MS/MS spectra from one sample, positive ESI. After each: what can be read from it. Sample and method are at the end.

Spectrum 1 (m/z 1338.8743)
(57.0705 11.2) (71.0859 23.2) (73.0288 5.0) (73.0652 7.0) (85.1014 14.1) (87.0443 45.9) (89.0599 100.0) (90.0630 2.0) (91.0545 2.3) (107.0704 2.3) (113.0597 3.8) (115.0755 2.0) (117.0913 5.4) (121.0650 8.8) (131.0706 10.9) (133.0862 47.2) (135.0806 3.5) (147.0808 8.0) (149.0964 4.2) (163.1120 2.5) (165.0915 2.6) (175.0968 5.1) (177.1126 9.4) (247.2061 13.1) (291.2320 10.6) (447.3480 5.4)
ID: Fragments with one fitting formula: 133.0862 C6H13O3+, 131.0706 C6H11O3+, 121.0650 C8H9O+, 117.0913 C6H13O2+, 89.0599 C4H9O2+, 87.0443 C4H7O2+, 85.1014 C6H13+, 73.0652 C4H9O+, 71.0859 C5H11+, 57.0705 C4H9+. Elutes at 397 s.

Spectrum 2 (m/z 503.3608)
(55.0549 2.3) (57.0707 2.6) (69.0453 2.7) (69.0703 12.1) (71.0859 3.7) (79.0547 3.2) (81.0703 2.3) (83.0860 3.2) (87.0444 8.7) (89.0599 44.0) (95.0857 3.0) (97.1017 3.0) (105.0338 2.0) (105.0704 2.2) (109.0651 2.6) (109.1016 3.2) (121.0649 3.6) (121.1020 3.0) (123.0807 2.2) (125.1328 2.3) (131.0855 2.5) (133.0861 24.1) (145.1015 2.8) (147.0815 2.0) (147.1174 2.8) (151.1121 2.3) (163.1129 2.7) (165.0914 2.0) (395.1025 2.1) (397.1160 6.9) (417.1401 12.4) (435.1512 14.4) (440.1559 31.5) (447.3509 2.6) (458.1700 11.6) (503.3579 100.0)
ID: Fragments with one fitting formula: 151.1121 C10H15O+, 147.1174 C11H15+, 145.1015 C11H13+, 133.0861 C6H13O3+, 131.0855 C10H11+, 125.1328 C9H17+, 121.1020 C9H13+, 121.0649 C8H9O+, 109.1016 C8H13+, 109.0651 C7H9O+, 97.1017 C7H13+, 95.0857 C7H11+, 89.0599 C4H9O2+, 87.0444 C4H7O2+, 83.0860 C6H11+, 81.0703 C6H9+, 79.0547 C6H7+, 71.0859 C5H11+, 69.0703 C5H9+, 69.0453 C3H5N2+, 57.0707 C4H9+, 55.0549 C4H7+. Elutes at 385 s.

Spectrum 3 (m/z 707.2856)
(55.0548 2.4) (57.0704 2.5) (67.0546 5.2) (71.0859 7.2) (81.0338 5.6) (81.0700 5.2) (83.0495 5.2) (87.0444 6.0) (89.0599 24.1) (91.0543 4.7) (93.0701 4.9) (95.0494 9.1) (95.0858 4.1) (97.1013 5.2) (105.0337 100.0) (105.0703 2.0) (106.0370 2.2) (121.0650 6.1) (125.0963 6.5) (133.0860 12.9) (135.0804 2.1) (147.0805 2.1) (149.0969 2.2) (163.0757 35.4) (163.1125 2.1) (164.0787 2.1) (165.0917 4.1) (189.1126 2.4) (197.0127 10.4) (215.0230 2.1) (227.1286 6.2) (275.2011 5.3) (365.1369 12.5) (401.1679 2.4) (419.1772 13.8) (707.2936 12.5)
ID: Best ion formula, uncertain: C40H44NaO10+. This ion alone may not settle the call. Elutes at 384 s.
Peak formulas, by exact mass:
67.0546: C5H7+
71.0859: C5H11+
81.0338: C5H5O+
81.0700: C6H9+
83.0495: C5H7O+
87.0444: C4H7O2+
91.0543: C7H7+
93.0701: C7H9+
95.0494: C6H7O+
95.0858: C7H11+
97.1013: C7H13+
105.0337: C7H5O+
121.0650: C8H9O+
125.0963: C8H13O+
163.0757: C10H11O2+
165.0917: C10H13O2+
227.1286: C12H19O4+
275.2011: C18H27O2+
365.1369: C20H22NaO5+

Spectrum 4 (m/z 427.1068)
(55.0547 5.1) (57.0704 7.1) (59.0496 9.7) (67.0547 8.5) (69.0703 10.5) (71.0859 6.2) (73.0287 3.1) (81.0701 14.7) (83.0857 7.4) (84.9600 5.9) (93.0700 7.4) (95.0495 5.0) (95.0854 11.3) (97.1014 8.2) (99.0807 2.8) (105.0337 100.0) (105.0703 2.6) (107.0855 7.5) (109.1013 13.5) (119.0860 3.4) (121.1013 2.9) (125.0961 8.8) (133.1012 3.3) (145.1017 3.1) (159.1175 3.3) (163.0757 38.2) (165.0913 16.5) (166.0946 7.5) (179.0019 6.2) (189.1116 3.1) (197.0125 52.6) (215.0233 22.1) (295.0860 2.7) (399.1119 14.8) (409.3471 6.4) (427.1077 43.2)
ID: Tentative formulas, best first: C20H19N4O5S+ (97% of fragment height). Losses from the precursor: CO to 399.1119. Fragments with one fitting formula: 125.0961 C8H13O+, 109.1013 C8H13+, 107.0855 C8H11+, 97.1014 C7H13+, 95.0854 C7H11+, 95.0495 C6H7O+, 93.0700 C7H9+, 83.0857 C6H11+, 81.0701 C6H9+, 71.0859 C5H11+, 69.0703 C5H9+, 67.0547 C5H7+, 59.0496 C3H7O+, 57.0704 C4H9+, 55.0547 C4H7+. Elutes at 383 s.

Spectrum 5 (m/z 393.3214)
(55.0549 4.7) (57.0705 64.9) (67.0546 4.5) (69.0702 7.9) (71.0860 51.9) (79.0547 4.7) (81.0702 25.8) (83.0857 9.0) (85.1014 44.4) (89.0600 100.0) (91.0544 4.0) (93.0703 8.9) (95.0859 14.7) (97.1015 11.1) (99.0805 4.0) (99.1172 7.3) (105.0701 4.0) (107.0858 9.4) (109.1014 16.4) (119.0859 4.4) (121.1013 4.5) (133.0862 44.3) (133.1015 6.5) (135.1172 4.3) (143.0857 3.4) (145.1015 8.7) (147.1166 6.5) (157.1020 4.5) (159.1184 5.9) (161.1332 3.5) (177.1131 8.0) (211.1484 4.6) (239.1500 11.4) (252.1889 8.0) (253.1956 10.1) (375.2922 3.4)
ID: [M+H]+ of C21H44O6; a weak lead is 2-[2-[2-[2-(2-undecoxyethoxy)ethoxy]ethoxy]ethoxy]ethanol, CCCCCCCCCCCOCCOCCOCCOCCOCCO or something close to it. Likely class: Organooxygen compounds. Elutes at 384 s.
Structure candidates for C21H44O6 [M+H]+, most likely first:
0.67 2-[2-[2-[2-(2-undecoxyethoxy)ethoxy]ethoxy]ethoxy]ethanol, CCCCCCCCCCCOCCOCCOCCOCCOCCO
0.33 other
Peak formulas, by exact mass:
55.0549: C4H7+
57.0705: C4H9+
67.0546: C5H7+
69.0702: C5H9+
71.0860: C5H11+
79.0547: C6H7+
81.0702: C6H9+
83.0857: C6H11+
85.1014: C6H13+
93.0703: C7H9+
95.0859: C7H11+
97.1015: C7H13+
99.0805: C6H11O+
99.1172: C7H15+
107.0858: C8H11+
109.1014: C8H13+
119.0859: C9H11+
121.1013: C9H13+
133.1015: C10H13+
135.1172: C10H15+
145.1015: C11H13+
147.1166: C11H15+
157.1020: C12H13+
239.1500: C10H23O6+

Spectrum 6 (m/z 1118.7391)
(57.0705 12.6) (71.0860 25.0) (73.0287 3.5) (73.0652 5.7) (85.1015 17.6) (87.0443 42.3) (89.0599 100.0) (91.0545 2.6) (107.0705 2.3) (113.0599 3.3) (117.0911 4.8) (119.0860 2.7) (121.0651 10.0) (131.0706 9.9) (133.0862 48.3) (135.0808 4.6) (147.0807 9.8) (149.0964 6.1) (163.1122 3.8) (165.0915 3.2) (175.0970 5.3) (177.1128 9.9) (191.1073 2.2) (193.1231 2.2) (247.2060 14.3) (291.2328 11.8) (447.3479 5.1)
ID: Fragments with one fitting formula: 149.0964 C10H13O+, 133.0862 C6H13O3+, 131.0706 C6H11O3+, 121.0651 C8H9O+, 89.0599 C4H9O2+, 87.0443 C4H7O2+, 85.1015 C6H13+, 73.0652 C4H9O+, 71.0860 C5H11+, 57.0705 C4H9+. Elutes at 402 s.

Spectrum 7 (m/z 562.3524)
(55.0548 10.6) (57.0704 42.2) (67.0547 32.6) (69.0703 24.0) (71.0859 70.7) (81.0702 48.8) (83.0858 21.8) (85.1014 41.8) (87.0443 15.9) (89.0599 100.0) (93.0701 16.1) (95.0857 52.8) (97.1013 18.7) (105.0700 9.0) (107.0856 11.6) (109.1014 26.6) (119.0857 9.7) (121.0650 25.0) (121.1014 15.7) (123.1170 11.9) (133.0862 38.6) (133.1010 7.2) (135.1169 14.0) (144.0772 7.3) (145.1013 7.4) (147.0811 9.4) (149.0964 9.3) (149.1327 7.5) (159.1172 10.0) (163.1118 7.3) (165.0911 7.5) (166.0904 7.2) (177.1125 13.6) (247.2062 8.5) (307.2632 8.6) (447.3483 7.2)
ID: Fragments with one fitting formula: 163.1118 C11H15O+, 159.1172 C12H15+, 149.1327 C11H17+, 149.0964 C10H13O+, 145.1013 C11H13+, 144.0772 C5H10N3O2+, 135.1169 C10H15+, 133.1010 C10H13+, 133.0862 C6H13O3+, 123.1170 C9H15+, 121.1014 C9H13+, 121.0650 C8H9O+, 119.0857 C9H11+, 109.1014 C8H13+, 107.0856 C8H11+, 105.0700 C8H9+, 97.1013 C7H13+, 95.0857 C7H11+, 93.0701 C7H9+, 89.0599 C4H9O2+, 87.0443 C4H7O2+, 85.1014 C6H13+, 83.0858 C6H11+, 81.0702 C6H9+, 71.0859 C5H11+, 69.0703 C5H9+, 67.0547 C5H7+, 57.0704 C4H9+, 55.0548 C4H7+. Elutes at 401 s.

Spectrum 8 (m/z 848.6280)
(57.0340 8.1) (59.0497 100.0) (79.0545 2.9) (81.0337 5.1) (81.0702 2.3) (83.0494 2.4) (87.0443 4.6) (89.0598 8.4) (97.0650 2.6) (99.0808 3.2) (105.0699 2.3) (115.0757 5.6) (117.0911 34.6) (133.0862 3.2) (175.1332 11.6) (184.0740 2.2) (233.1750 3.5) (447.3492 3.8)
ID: Likely CC(O)COC(C)COC(C)COC(C)COC(C)COC(C)COC(C)COC(C)COC(C)COC(C)COC(C)COC(C)COC(C)COC(C)CO (C42H86O15, [M+NH4]+). Likely class: Organooxygen compounds. Elutes at 386 s.
Structure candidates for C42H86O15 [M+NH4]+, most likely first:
0.78 CC(O)COC(C)COC(C)COC(C)COC(C)COC(C)COC(C)COC(C)COC(C)COC(C)COC(C)COC(C)COC(C)COC(C)CO
0.22 other
Peak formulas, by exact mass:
57.0340: C3H5O+
59.0497: C3H7O+
81.0337: C5H5O+
87.0443: C4H7O2+
89.0598: C4H9O2+ (*COC(C)CO)
115.0757: C6H11O2+
117.0911: C6H13O2+
175.1332: C9H19O3+

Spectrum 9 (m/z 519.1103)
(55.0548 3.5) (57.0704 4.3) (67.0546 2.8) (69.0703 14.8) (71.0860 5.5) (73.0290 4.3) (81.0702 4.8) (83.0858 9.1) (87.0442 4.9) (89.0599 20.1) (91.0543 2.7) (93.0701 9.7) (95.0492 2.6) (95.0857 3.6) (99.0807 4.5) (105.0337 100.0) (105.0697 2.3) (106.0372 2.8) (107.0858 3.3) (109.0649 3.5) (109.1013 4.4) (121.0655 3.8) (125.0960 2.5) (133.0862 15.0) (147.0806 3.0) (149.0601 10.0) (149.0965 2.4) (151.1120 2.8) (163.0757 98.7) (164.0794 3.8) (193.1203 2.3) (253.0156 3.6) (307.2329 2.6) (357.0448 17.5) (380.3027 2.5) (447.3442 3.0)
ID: Tentative formulas, best first: C19H23N2O15+ (100% of fragment height). Fragments with one fitting formula: 133.0862 C6H13O3+, 93.0701 C7H9+, 89.0599 C4H9O2+, 83.0858 C6H11+, 71.0860 C5H11+, 69.0703 C5H9+. Elutes at 384 s.

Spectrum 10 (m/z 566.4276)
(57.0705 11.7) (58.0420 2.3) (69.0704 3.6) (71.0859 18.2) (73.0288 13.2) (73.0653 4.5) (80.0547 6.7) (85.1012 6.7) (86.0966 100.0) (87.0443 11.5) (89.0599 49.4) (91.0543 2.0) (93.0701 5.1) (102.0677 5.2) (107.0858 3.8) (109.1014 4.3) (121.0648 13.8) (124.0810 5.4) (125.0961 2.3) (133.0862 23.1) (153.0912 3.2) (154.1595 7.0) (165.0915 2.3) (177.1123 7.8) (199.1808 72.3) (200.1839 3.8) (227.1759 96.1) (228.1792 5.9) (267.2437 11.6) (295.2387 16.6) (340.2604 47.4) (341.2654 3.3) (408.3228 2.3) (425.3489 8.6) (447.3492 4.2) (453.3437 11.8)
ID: [M+H]+ of C30H55N5O5; a weak lead is Viscumamide, CCC(C)C1NC(=O)C(CC(C)C)NC(=O)C(C(C)CC)NC(=O)C(CC(C)C)NC(=O)C(CC(C)C)NC1=O or something close to it. Elutes at 386 s.
Structure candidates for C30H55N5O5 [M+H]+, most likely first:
0.08 CC(C)CC1NC(=O)C(CC(C)C)NC(=O)C(CC(C)C)NC(=O)C(CC(C)C)NC(=O)C(CC(C)C)NC1=O
0.07 Viscumamide, CCC(C)C1NC(=O)C(CC(C)C)NC(=O)C(C(C)CC)NC(=O)C(CC(C)C)NC(=O)C(CC(C)C)NC1=O
0.85 other
Peak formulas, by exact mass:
57.0705: C4H9+
71.0859: C5H11+
73.0288: C3H5O2+
73.0653: C4H9O+
85.1012: C6H13+
86.0966: C5H12N+
87.0443: C4H7O2+
93.0701: C7H9+
109.1014: C8H13+
121.0648: C8H9O+
154.1595: C10H20N+
199.1808: C11H23N2O+
227.1759: C12H23N2O2+
267.2437: C16H31N2O+
295.2387: C17H31N2O2+
340.2604: C18H34N3O3+
425.3489: C23H45N4O3+
453.3437: C24H45N4O4+

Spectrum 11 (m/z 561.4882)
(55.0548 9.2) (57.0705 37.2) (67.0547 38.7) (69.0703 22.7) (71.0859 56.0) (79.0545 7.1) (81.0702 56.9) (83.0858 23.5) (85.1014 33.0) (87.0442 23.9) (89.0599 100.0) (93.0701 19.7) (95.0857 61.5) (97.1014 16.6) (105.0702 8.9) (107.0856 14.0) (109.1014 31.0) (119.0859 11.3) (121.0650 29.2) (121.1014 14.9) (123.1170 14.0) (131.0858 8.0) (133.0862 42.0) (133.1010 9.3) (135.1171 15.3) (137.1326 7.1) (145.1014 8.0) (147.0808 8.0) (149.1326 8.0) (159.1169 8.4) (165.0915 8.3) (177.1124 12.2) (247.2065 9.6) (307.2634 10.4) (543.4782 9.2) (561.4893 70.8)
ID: Best ion formula, uncertain: C36H65O4+. Elutes at 400 s.
Peak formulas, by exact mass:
55.0548: C4H7+
57.0705: C4H9+
67.0547: C5H7+
69.0703: C5H9+
71.0859: C5H11+
79.0545: C6H7+
81.0702: C6H9+
83.0858: C6H11+
85.1014: C6H13+
87.0442: C4H7O2+
93.0701: C7H9+
95.0857: C7H11+
97.1014: C7H13+
105.0702: C8H9+
107.0856: C8H11+
109.1014: C8H13+
119.0859: C9H11+
121.0650: C8H9O+
121.1014: C9H13+
123.1170: C9H15+
131.0858: C10H11+
133.1010: C10H13+
135.1171: C10H15+
137.1326: C10H17+
145.1014: C11H13+
147.0808: C10H11O+
149.1326: C11H17+
159.1169: C12H15+
165.0915: C10H13O2+
247.2065: C17H27O+
307.2634: C20H35O2+
543.4782: C36H63O3+
561.4893: C36H65O4+ precursor

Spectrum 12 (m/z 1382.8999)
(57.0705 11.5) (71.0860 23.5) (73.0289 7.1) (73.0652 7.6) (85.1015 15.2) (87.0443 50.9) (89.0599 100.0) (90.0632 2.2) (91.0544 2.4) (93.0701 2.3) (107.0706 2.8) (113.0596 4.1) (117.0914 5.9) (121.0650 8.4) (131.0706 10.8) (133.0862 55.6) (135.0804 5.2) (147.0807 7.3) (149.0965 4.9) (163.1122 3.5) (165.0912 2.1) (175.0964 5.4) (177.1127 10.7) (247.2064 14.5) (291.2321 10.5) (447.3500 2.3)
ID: Fragments with one fitting formula: 133.0862 C6H13O3+, 131.0706 C6H11O3+, 121.0650 C8H9O+, 117.0914 C6H13O2+, 89.0599 C4H9O2+, 87.0443 C4H7O2+, 85.1015 C6H13+, 73.0652 C4H9O+, 73.0289 C3H5O2+, 71.0860 C5H11+, 57.0705 C4H9+. Elutes at 398 s.

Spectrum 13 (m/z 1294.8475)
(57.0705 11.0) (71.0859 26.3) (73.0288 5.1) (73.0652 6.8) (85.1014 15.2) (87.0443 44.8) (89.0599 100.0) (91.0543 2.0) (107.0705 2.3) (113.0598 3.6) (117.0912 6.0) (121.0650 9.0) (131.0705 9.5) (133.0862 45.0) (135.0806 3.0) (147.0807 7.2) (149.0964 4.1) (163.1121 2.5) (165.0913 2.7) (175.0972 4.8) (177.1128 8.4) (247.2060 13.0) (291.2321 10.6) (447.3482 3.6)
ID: Fragments with one fitting formula: 133.0862 C6H13O3+, 131.0705 C6H11O3+, 121.0650 C8H9O+, 117.0912 C6H13O2+, 89.0599 C4H9O2+, 87.0443 C4H7O2+, 85.1014 C6H13+, 73.0652 C4H9O+, 73.0288 C3H5O2+, 71.0859 C5H11+, 57.0705 C4H9+. Elutes at 397 s.

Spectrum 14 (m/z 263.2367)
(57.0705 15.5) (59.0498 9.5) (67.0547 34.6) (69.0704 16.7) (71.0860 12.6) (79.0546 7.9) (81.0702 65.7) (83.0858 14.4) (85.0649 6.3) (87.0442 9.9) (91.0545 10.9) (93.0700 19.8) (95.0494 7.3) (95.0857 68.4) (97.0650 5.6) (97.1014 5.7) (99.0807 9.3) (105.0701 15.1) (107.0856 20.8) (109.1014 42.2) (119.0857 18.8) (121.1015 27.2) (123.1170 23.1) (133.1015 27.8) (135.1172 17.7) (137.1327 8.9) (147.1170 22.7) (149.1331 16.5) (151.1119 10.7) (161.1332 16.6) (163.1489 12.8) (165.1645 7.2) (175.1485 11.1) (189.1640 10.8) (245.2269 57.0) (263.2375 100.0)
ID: Ion formula C18H31O+; adduct and structure open. Elutes at 384 s.
Peak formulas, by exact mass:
57.0705: C4H9+
59.0498: C3H7O+
67.0547: C5H7+
69.0704: C5H9+
71.0860: C5H11+
79.0546: C6H7+
81.0702: C6H9+
83.0858: C6H11+
85.0649: C5H9O+
91.0545: C7H7+
93.0700: C7H9+
95.0494: C6H7O+
95.0857: C7H11+
97.0650: C6H9O+
97.1014: C7H13+
99.0807: C6H11O+
105.0701: C8H9+
107.0856: C8H11+
109.1014: C8H13+
119.0857: C9H11+
121.1015: C9H13+
123.1170: C9H15+
133.1015: C10H13+
135.1172: C10H15+
137.1327: C10H17+
147.1170: C11H15+
149.1331: C11H17+
151.1119: C10H15O+
161.1332: C12H17+
163.1489: C12H19+
165.1645: C12H21+
175.1485: C13H19+
189.1640: C14H21+
245.2269: C18H29+
263.2375: C18H31O+ precursor

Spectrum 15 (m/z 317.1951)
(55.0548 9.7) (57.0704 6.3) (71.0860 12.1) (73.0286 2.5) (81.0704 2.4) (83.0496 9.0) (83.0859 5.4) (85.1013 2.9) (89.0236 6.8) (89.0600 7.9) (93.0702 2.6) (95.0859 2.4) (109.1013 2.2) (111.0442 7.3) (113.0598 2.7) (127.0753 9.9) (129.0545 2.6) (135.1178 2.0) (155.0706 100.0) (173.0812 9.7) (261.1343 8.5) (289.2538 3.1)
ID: Best ion formula, uncertain: C16H29O6+. Elutes at 387 s.
Structure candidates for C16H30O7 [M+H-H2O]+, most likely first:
0.18 6-[2-[2-(2-butoxyethoxy)ethoxy]ethoxy]-6-oxohexanoic acid, CCCCOCCOCCOCCOC(=O)CCCCC(=O)O
0.06 CCCCOCCOCCOC(=O)CCCCC(=O)OCCO (in silico)
0.76 other
Peak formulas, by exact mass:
55.0548: C4H7+
57.0704: C4H9+
71.0860: C5H11+
83.0496: C5H7O+
83.0859: C6H11+
89.0236: C3H5O3+
89.0600: C4H9O2+
111.0442: C6H7O2+
127.0753: C7H11O2+
155.0706: C8H11O3+
173.0812: C8H13O4+
261.1343: C12H21O6+

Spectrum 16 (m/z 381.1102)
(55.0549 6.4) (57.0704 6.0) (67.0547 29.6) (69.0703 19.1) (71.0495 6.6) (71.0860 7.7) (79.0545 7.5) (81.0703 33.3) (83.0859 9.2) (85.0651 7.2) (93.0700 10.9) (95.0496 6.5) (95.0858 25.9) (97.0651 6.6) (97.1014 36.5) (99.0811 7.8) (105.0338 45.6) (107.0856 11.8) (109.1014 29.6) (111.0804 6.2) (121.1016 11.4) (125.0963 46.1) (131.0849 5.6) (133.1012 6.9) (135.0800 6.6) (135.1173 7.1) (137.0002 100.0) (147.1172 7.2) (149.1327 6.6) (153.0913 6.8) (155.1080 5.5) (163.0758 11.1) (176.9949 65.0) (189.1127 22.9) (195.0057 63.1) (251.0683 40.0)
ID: Best ion formula, uncertain: C20H22KO5+. This ion alone may not settle the call. Elutes at 383 s.
Peak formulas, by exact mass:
55.0549: C4H7+
57.0704: C4H9+
67.0547: C5H7+
69.0703: C5H9+
71.0495: C4H7O+
71.0860: C5H11+
79.0545: C6H7+
81.0703: C6H9+
83.0859: C6H11+
85.0651: C5H9O+
93.0700: C7H9+
95.0496: C6H7O+
95.0858: C7H11+
97.0651: C6H9O+
97.1014: C7H13+
99.0811: C6H11O+
105.0338: C7H5O+
107.0856: C8H11+
109.1014: C8H13+
111.0804: C7H11O+
121.1016: C9H13+
125.0963: C8H13O+
131.0849: C10H11+
133.1012: C10H13+
135.0800: C9H11O+
135.1173: C10H15+
137.0002: C5H6KO2+
147.1172: C11H15+
149.1327: C11H17+
153.0913: C9H13O2+
163.0758: C10H11O2+
176.9949: C7H6KO3+
189.1127: C9H17O4+
195.0057: C7H8KO4+
251.0683: C11H16KO4+

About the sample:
Organism or sample type: Homo sapiens
Instrument: Q Exactive
Study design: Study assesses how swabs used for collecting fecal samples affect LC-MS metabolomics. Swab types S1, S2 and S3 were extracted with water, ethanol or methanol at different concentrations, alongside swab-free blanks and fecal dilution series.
Run details: extract: 90% methanol; method: C18 RP-UHPLC Q Exactive positive; material: feces; swab type: S2
Study: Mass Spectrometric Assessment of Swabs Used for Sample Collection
Tags: Swab, metabolomics, GNPS, feces
Repository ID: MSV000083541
